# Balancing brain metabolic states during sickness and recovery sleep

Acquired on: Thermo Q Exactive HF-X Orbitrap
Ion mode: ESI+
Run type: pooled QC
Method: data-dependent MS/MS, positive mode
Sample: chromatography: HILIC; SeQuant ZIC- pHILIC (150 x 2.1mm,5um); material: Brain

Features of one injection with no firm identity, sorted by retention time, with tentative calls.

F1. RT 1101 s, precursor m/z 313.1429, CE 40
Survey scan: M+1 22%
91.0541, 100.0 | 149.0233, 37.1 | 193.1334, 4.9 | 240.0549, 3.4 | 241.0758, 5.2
[M+H]+ of C19H20O4; probably Benzyl butyl phthalate, CCCCOC(=O)c1ccccc1C(=O)OCc1ccccc1 or a near isomer. Class: Benzene and substituted derivatives.
Structure candidates for C19H20O4 [M+H]+, most likely first: Benzyl butyl phthalate, CCCCOC(=O)c1ccccc1C(=O)OCc1ccccc1, p=85%; something else, p=15%
Peak assignments: 91.0541 = C7H7+; 149.0233 = C8H5O3+

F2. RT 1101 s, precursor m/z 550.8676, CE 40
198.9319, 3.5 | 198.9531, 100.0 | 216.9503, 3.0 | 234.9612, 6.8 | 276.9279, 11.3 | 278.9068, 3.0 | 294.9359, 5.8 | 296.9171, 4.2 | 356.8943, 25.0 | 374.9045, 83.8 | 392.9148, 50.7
Likely inorganic or metal-containing ion. The spectrum may be mixed.

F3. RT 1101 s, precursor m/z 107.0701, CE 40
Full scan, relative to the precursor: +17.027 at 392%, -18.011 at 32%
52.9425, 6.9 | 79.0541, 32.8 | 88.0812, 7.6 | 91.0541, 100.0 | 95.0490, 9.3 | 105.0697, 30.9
Composition C4H11O3+; not identified further. This scan alone may not settle the call. Some main peaks are unassigned, so the spectrum may be mixed.

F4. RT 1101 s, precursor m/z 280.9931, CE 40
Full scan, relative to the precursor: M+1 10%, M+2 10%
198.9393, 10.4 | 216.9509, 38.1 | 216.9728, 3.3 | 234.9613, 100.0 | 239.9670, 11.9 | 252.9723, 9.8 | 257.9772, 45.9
Likely inorganic or metal-containing ion.

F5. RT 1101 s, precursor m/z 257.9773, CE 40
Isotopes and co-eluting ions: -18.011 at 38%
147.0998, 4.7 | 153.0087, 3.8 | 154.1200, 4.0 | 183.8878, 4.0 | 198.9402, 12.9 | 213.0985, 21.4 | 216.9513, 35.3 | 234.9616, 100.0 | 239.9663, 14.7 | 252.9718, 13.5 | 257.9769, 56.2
Likely inorganic or metal-containing ion.

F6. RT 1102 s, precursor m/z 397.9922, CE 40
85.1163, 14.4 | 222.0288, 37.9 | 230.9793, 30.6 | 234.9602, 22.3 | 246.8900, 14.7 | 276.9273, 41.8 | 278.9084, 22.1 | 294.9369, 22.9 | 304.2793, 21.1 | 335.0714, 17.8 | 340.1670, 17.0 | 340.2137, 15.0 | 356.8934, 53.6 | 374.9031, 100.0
Likely inorganic or metal-containing ion.

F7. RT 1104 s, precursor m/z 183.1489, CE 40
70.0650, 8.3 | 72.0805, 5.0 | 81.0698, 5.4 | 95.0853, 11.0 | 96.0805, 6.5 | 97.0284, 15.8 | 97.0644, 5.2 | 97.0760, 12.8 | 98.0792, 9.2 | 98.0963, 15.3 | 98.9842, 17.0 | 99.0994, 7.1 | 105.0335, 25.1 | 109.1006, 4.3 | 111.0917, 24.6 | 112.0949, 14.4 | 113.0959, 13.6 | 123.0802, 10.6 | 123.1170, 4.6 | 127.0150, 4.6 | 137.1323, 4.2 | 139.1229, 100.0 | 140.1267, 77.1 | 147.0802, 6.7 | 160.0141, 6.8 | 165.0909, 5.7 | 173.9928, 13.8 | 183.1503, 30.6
Best ion formula, uncertain: C10H19N2O+. This spectrum alone may not be enough to confirm it. The spectrum may be mixed.
Peak assignments: 70.0650 = C4H8N+; 72.0805 = C4H10N+; 81.0698 = C6H9+; 95.0853 = C7H11+; 96.0805 = C6H10N+; 97.0644 = C6H9O+; 97.0760 = C5H9N2+; 98.0963 = C6H12N+; 109.1006 = C8H13+; 111.0917 = C6H11N2+; 113.0959 = C7H13O+; 123.0802 = C8H11O+; 123.1170 = C9H15+; 139.1229 = C8H15N2+; 183.1503 = C10H19N2O+ precursor

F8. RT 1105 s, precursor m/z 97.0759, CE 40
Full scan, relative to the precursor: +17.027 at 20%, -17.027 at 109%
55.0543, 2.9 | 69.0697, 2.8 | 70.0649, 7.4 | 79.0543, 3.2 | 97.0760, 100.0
Likely formula C5H8N2 ([M+H]+, ion C5H9N2+).
Structure candidates for C5H8N2 [M+H]+, most likely first: Pyrrolidine-1-carbonitrile, N#CN1CCCC1, p=9%; 4,5-dimethyl-1H-imidazole, Cc1nc[nH]c1C, p=6%; something else, p=85%
Peak assignments: 55.0543 = C4H7+; 70.0649 = C4H8N+; 97.0760 = C5H9N2+ precursor

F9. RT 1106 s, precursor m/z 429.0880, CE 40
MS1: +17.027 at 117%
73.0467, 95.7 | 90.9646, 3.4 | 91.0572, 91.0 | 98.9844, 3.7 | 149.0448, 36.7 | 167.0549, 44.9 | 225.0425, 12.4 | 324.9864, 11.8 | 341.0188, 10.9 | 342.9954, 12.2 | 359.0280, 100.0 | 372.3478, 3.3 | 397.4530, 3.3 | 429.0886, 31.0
Likely siloxane background ion.

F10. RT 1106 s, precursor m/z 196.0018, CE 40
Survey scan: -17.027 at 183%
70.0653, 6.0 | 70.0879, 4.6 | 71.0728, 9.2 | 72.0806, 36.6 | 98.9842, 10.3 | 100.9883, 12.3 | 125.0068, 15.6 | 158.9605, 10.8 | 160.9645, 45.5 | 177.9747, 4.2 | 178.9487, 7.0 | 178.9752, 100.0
Likely inorganic or metal-containing ion.

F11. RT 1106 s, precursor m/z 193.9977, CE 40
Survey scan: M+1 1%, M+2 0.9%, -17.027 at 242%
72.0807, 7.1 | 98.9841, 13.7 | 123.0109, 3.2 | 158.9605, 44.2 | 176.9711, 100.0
Likely Medronic acid, O=P(O)(O)CP(=O)(O)O (CH6O6P2, [M+NH4]+). Class: Organic phosphonic acids and derivatives.
Structure candidates for CH6O6P2 [M+NH4]+, most likely first: Medronic acid, O=P(O)(O)CP(=O)(O)O, p=80%; something else, p=20%
Peak assignments: 158.9605 = CH5O5P2+; 176.9711 = CH7O6P2+

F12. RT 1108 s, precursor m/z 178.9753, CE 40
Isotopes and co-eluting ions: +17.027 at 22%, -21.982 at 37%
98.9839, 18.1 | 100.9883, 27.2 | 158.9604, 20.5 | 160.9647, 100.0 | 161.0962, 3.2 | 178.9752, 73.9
Likely inorganic or metal-containing ion.

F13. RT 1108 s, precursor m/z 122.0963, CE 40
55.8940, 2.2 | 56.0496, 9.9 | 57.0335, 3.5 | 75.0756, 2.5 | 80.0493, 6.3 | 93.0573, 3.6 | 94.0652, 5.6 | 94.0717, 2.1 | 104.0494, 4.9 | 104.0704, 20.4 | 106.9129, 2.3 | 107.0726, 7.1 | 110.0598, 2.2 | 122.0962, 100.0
Likely formula C8H11N ([M+H]+, ion C8H12N+). The spectrum may be mixed.

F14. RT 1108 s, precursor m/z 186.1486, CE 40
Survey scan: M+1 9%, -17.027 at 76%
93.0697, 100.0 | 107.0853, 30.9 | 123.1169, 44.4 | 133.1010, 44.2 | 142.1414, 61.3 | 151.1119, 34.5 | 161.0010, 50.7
Likely formula C10H16O2 ([M+NH4]+, ion C10H20NO2+).
Peak assignments: 93.0697 = C7H9+; 107.0853 = C8H11+; 123.1169 = C9H15+; 133.1010 = C10H13+; 151.1119 = C10H15O+

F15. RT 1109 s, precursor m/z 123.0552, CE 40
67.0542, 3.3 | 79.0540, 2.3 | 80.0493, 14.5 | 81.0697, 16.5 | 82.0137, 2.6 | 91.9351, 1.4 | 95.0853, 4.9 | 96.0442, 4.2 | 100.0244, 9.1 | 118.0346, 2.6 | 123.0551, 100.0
Composition C6H7N2O+; not identified further. The spectrum may be mixed.

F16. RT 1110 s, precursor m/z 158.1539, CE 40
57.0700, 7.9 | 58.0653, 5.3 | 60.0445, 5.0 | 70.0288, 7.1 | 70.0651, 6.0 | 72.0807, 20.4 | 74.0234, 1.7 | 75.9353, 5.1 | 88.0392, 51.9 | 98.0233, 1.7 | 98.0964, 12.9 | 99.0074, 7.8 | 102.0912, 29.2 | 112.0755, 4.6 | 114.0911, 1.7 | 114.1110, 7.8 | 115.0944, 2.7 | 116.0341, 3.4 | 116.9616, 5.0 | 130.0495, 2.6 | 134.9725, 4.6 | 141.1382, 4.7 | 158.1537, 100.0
Likely formula C9H19NO ([M+H]+, ion C9H20NO+). The spectrum may be mixed.
Peak assignments: 57.0700 = C4H9+; 58.0653 = C3H8N+; 60.0445 = C2H6NO+; 70.0651 = C4H8N+; 72.0807 = C4H10N+; 98.0964 = C6H12N+; 102.0912 = C5H12NO+; 158.1537 = C9H20NO+ precursor

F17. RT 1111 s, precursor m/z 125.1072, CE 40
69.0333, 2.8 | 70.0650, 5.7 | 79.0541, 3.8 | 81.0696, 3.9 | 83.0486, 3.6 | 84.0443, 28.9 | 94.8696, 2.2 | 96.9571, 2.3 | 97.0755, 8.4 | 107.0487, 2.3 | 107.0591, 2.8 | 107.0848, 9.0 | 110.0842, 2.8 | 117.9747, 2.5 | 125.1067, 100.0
Composition C7H13N2+; not identified further. The spectrum may be mixed.

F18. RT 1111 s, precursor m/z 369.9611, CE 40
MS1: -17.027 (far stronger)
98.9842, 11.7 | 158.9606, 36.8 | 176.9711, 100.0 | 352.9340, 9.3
Likely inorganic or metal-containing ion.

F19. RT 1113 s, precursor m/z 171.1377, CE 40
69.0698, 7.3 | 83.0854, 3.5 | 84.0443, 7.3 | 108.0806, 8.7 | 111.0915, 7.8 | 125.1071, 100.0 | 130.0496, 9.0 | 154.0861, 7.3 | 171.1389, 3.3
Best ion formula, uncertain: C10H19O2+. The spectrum may be mixed.
